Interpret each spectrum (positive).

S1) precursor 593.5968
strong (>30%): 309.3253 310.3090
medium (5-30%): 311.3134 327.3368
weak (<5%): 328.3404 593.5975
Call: Likely CCCCCCCCCCCCCCCCCC(=O)NCCNC(=O)CCCCCCCCCCCCCCCCC or a close isomer (C38H76N2O2, [M+H]+). Likely class: Fatty Acyls. Estimated probability 0.75. Observed at 6.1 min.
Annotated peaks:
m/z 593.5975 precursor
m/z 327.3368 C20H43N2O+
m/z 310.3090 C20H40NO+
m/z 309.3253 C20H41N2+
Possible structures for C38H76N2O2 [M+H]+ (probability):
CCCCCCCCCCCCCCCCCC(=O)NCCNC(=O)CCCCCCCCCCCCCCCCC, p=75%
none of these, p=25%

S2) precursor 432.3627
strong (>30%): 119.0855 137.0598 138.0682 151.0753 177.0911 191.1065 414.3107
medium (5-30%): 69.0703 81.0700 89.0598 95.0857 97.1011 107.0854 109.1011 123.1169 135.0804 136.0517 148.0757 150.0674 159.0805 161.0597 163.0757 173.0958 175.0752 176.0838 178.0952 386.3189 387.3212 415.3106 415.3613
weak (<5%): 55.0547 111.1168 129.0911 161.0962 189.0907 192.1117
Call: Fragments with one fitting formula: 123.1169 C9H15+, 119.0855 C9H11+, 109.1011 C8H13+, 107.0854 C8H11+, 97.1011 C7H13+, 95.0857 C7H11+, 89.0598 C4H9O2+, 81.0700 C6H9+, 69.0703 C5H9+. Observed at 5.9 min.

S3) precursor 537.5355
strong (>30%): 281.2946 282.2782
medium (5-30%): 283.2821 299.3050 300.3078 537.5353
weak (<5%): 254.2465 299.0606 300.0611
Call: [M+H]+ of C34H68N2O2; a weak lead is N-[2-(hexadecanoylamino)ethyl]hexadecanamide, CCCCCCCCCCCCCCCC(=O)NCCNC(=O)CCCCCCCCCCCCCCC or something close to it. Likely class: Fatty Acyls. Estimated probability 0.68. Observed at 6.0 min.
Annotated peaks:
m/z 537.5353 precursor
m/z 299.3050 C18H39N2O+
m/z 282.2782 C18H36NO+
m/z 281.2946 C18H37N2+
Possible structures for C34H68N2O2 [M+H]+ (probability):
N-[2-(hexadecanoylamino)ethyl]hexadecanamide, CCCCCCCCCCCCCCCC(=O)NCCNC(=O)CCCCCCCCCCCCCCC, p=68%
none of these, p=32%

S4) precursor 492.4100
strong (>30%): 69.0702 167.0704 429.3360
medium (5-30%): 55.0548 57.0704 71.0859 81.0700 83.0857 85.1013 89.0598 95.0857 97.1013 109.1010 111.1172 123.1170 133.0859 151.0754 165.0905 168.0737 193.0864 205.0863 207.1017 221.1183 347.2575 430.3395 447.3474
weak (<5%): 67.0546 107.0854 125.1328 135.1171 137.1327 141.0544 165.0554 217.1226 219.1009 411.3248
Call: Fragments with one fitting formula: 123.1170 C9H15+, 111.1172 C8H15+, 109.1010 C8H13+, 97.1013 C7H13+, 95.0857 C7H11+, 89.0598 C4H9O2+, 85.1013 C6H13+, 83.0857 C6H11+, 81.0700 C6H9+, 71.0859 C5H11+, 69.0702 C5H9+, 57.0704 C4H9+, 55.0548 C4H7+. Observed at 5.8 min.

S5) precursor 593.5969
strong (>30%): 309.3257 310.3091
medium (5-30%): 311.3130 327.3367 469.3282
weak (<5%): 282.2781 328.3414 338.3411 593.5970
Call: Likely CCCCCCCCCCCCCCCCCC(=O)NCCNC(=O)CCCCCCCCCCCCCCCCC or a close isomer (C38H76N2O2, [M+H]+). Likely class: Fatty Acyls. Estimated probability 0.75. Observed at 6.0 min.
Annotated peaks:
m/z 593.5970 precursor
m/z 327.3367 C20H43N2O+
m/z 310.3091 C20H40NO+
m/z 309.3257 C20H41N2+
Possible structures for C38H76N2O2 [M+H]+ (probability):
CCCCCCCCCCCCCCCCCC(=O)NCCNC(=O)CCCCCCCCCCCCCCCCC, p=75%
none of these, p=25%

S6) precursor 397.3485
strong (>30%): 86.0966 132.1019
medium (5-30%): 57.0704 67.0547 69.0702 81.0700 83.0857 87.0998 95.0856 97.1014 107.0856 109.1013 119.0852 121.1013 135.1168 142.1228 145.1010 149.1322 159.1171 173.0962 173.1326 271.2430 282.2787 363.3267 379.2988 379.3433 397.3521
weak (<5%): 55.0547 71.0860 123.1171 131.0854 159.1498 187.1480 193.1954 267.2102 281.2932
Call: Fragments with one fitting formula: 173.1326 C13H17+, 159.1171 C12H15+, 149.1322 C11H17+, 145.1010 C11H13+, 135.1168 C10H15+, 121.1013 C9H13+, 119.0852 C9H11+, 109.1013 C8H13+, 107.0856 C8H11+, 97.1014 C7H13+, 95.0856 C7H11+, 86.0966 C5H12N+, 83.0857 C6H11+, 81.0700 C6H9+, 69.0702 C5H9+, 67.0547 C5H7+, 57.0704 C4H9+. Observed at 5.7 min.

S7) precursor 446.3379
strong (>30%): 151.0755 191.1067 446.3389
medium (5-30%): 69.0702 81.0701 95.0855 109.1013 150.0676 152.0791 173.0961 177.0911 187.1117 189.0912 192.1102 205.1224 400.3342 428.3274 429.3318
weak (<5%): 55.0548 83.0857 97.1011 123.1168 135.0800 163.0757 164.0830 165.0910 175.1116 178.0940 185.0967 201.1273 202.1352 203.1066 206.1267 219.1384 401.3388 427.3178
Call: Mass differences fit H2O to 428.3274, CH2O2 to 400.3342. Formula candidates: C26H44N3O3+ (score 0.90, explains 88%). Top candidate: [M+H]+ of C26H43N3O3. If C26H44N3O3+: fragments: 428.3274 C26H42N3O2+, 400.3342 C25H42N3O+, 205.1224 C13H17O2+, 191.1067 C12H15O2+, 189.0912 C12H13O2+, 187.1117 C13H15O+, 185.0967 C13H13O+, 177.0911 C11H13O2+, 173.0961 C12H13O+, 165.0910 C10H13O2+, 151.0755 C9H11O2+, 135.0800 C9H11O+, 109.1013 C8H13+, 95.0855 C7H11+, 81.0701 C6H9+, 69.0702 C5H9+. Observed at 6.0 min.

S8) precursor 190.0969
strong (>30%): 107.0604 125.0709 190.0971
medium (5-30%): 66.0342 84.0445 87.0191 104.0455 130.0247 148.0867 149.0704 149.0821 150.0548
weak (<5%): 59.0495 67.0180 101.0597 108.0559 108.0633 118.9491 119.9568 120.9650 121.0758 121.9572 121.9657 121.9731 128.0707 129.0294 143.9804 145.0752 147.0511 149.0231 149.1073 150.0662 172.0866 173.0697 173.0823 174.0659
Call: Likely formula C10H11N3O ([M+H]+, ion C10H12N3O+). This scan alone may not settle the call. Estimated probability 0.85. Observed at 6.1 min.
Annotated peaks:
m/z 190.0971 precursor
m/z 150.0662 C7H8N3O+ (C3H4 lost)
m/z 149.0704 C8H9N2O+ (C2H3N lost)
m/z 148.0867 C8H10N3+ (C2H2O lost)
m/z 125.0709 C6H9N2O+ (C4H3N lost)
m/z 108.0559 C5H6N3+ (C5H6O lost)
m/z 107.0604 C6H7N2+ (C4H5NO lost)
m/z 84.0445 C4H6NO+ (C6H6N2 lost)
m/z 66.0342 C4H4N+ (C6H8N2O lost)
Possible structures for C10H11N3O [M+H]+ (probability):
Cc1cc(C)n2c(=O)cc(C)nc2n1 (in silico), p=18%
none of these, p=82%

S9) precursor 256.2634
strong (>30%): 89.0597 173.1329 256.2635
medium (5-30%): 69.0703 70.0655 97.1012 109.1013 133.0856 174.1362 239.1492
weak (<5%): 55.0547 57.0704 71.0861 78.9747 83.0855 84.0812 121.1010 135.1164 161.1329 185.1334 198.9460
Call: Best ion formula, uncertain: C16H34NO+. This scan alone may not settle the call. Some main peaks are unassigned, so the spectrum may be mixed. Observed at 5.9 min.

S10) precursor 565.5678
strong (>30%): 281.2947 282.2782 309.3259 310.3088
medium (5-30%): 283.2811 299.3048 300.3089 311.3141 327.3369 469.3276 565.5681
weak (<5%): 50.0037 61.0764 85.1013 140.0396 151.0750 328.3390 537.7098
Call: Likely N-[2-(hexadecanoylamino)ethyl]octadecanamide, CCCCCCCCCCCCCCCCCC(=O)NCCNC(=O)CCCCCCCCCCCCCCC or a close isomer (C36H72N2O2, [M+H]+). Likely class: Fatty Acyls. Estimated probability 0.73. Observed at 6.0 min.
Annotated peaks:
m/z 565.5681 precursor
m/z 327.3369 C20H43N2O+
m/z 310.3088 C20H40NO+
m/z 309.3259 C20H41N2+
m/z 299.3048 C18H39N2O+
m/z 282.2782 C18H36NO+
m/z 281.2947 C18H37N2+
Possible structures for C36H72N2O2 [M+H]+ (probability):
N-[2-(hexadecanoylamino)ethyl]octadecanamide, CCCCCCCCCCCCCCCCCC(=O)NCCNC(=O)CCCCCCCCCCCCCCC, p=73%
none of these, p=27%

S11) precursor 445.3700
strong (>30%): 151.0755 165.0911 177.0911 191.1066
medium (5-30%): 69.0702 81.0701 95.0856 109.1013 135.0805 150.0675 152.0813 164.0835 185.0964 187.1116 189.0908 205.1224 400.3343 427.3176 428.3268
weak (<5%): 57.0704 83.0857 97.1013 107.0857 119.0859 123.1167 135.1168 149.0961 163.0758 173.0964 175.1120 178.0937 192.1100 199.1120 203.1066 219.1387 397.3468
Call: Best ion formula, uncertain: C29H49O3+. Likely class: Prenol lipids. Estimated probability 0.78. Observed at 5.9 min.
Annotated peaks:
m/z 205.1224 C13H17O2+
m/z 203.1066 C13H15O2+
m/z 191.1066 C12H15O2+
m/z 189.0908 C12H13O2+
m/z 187.1116 C13H15O+
m/z 185.0964 C13H13O+
m/z 177.0911 C11H13O2+
m/z 175.1120 C12H15O+
m/z 165.0911 C10H13O2+
m/z 151.0755 C9H11O2+
m/z 150.0675 C9H10O2+•
m/z 135.0805 C9H11O+
m/z 123.1167 C9H15+
m/z 109.1013 C8H13+
m/z 97.1013 C7H13+
m/z 95.0856 C7H11+
m/z 83.0857 C6H11+
m/z 81.0701 C6H9+
m/z 69.0702 C5H9+
Possible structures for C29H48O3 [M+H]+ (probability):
Cc1c(C)c2c(c(C)c1O)CC(=O)C(C)(CCCC(C)CCCC(C)CCCC(C)C)O2, p=4%
Cc1c(C)c2c(c(C)c1O)CCC(C)(CCCC(C)CCCC(C)CCCC1(C)CO1)O2 (in silico), p=3%
Cc1c(C)c2c(c(C)c1O)CCC(C)(CCCC(C)CCCC(C)CCCC(C)C=O)O2 (in silico), p=3%
none of these, p=90%

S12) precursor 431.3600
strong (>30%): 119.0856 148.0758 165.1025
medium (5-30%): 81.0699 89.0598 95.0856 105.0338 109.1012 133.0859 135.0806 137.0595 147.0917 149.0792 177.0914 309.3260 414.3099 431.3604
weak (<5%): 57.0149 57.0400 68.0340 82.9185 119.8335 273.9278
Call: Likely formula C27H46N2O2 ([M+H]+, ion C27H47N2O2+). This scan alone may not settle the call. Estimated probability 0.75. Observed at 5.9 min.
Annotated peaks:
m/z 431.3604 precursor
m/z 309.3260 C20H41N2+ (C7H6O2 lost)
m/z 177.0914 C11H13O2+
m/z 165.1025 C9H13N2O+
m/z 148.0758 C9H10NO+
m/z 147.0917 C9H11N2+
m/z 137.0595 C8H9O2+
m/z 135.0806 C9H11O+
m/z 119.0856 C9H11+
m/z 109.1012 C8H13+
m/z 105.0338 C7H5O+
m/z 95.0856 C7H11+
m/z 81.0699 C6H9+
Possible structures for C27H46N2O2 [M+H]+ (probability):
CCCCCCCCCCCCCCCCCC(=O)NCCNC(=O)c1ccccc1 (in silico), p=16%
none of these, p=84%

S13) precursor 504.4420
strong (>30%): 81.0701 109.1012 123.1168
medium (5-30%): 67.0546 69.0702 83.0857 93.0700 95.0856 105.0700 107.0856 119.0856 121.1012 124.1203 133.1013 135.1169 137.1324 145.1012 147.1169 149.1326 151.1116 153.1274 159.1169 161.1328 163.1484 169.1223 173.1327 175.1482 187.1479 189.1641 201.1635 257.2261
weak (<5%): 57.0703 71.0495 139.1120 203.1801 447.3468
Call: Likely formula C32H54O3 ([M+NH4]+, ion C32H58NO3+). Estimated probability 0.81. Observed at 5.7 min.
Annotated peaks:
m/z 257.2261 C19H29+
m/z 201.1635 C15H21+
m/z 189.1641 C14H21+
m/z 187.1479 C14H19+
m/z 175.1482 C13H19+
m/z 173.1327 C13H17+
m/z 169.1223 C10H17O2+
m/z 163.1484 C12H19+
m/z 161.1328 C12H17+
m/z 159.1169 C12H15+
m/z 153.1274 C10H17O+
m/z 151.1116 C10H15O+
m/z 149.1326 C11H17+
m/z 147.1169 C11H15+
m/z 145.1012 C11H13+
m/z 137.1324 C10H17+
m/z 135.1169 C10H15+
m/z 133.1013 C10H13+
m/z 123.1168 C9H15+
m/z 121.1012 C9H13+
m/z 119.0856 C9H11+
m/z 109.1012 C8H13+
m/z 107.0856 C8H11+
m/z 105.0700 C8H9+
m/z 95.0856 C7H11+
m/z 93.0700 C7H9+
m/z 83.0857 C6H11+
m/z 81.0701 C6H9+
m/z 69.0702 C5H9+
m/z 67.0546 C5H7+
m/z 57.0703 C4H9+

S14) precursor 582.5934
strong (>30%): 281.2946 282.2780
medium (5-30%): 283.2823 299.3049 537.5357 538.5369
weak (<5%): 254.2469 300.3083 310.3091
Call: Likely N-[2-(hexadecanoylamino)ethyl]octadecanamide, CCCCCCCCCCCCCCCCCC(=O)NCCNC(=O)CCCCCCCCCCCCCCC or a close isomer (C36H72N2O2, [M+NH4]+). Estimated probability 0.72. Observed at 6.1 min.
Annotated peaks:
m/z 537.5357 C34H69N2O2+ (C2H7N lost)
m/z 299.3049 C18H39N2O+
m/z 282.2780 C18H36NO+
m/z 281.2946 C18H37N2+
Possible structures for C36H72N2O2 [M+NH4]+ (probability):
N-[2-(hexadecanoylamino)ethyl]octadecanamide, CCCCCCCCCCCCCCCCCC(=O)NCCNC(=O)CCCCCCCCCCCCCCC, p=72%
none of these, p=28%

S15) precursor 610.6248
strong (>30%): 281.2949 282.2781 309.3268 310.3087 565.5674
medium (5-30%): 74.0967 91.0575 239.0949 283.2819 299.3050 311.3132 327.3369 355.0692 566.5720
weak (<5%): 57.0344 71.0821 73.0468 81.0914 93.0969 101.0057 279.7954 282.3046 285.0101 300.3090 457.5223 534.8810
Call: Best ion formula, uncertain: C38H80N3O2+. This ion alone may not settle the call. Estimated probability 0.86. Observed at 6.1 min.
Annotated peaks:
m/z 565.5674 C36H73N2O2+ (C2H7N lost)
m/z 327.3369 C20H43N2O+
m/z 310.3087 C20H40NO+
m/z 309.3268 C20H41N2+
m/z 299.3050 C18H39N2O+
m/z 282.2781 C18H36NO+
m/z 281.2949 C18H37N2+
m/z 74.0967 C4H12N+

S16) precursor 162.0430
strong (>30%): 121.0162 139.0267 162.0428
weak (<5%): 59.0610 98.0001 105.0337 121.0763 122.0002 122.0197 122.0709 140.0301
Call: Probably not a sample metabolite as such: calcium adduct ion, CaC2H10N4O2+. Estimated probability 0.67. Observed at 5.7 min.

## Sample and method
Sample origin: Rattus norvegicus
Instrument: Q Exactive
Material: feces
Title: ONR RatStudy
